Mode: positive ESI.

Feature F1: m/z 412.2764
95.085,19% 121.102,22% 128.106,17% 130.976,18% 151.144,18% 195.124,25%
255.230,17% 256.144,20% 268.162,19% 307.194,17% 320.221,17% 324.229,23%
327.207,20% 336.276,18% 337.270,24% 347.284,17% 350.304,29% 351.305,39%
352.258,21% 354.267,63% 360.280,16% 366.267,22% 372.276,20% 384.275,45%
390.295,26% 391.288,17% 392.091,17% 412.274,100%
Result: Neutral losses: CH2O2 to 366.267. Small ions: 121.102 C9H13+. No formula scored well. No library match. tR 720 s.

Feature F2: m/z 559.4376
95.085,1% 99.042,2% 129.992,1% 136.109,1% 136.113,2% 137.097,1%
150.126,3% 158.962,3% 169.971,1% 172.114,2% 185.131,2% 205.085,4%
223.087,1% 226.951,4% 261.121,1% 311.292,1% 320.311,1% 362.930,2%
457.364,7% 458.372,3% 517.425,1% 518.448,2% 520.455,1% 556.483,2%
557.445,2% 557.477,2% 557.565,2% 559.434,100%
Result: Neutral losses: C2H2O to 517.425. Small ions: 137.097 C9H13O+, 136.113 C9H14N+. No formula scored well. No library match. tR 865 s.

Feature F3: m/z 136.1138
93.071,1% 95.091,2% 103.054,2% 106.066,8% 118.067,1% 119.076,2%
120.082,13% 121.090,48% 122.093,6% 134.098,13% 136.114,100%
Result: Candidate ion formulas, none certain: C9H14N+ (score 0.40, explains 47%). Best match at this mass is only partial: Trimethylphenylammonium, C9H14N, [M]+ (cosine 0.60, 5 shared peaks). tR 872 s.

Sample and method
Source given for the study: mixed oral bacterial isolates
Acquired on: maXis
Preparation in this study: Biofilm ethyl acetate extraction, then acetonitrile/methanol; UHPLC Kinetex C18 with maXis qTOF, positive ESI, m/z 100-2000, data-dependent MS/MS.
Material: biofilm extract
Study: LCMS data from oral isolates during in vitro metabolism of sugar and lactate
Tags: oral bacteria
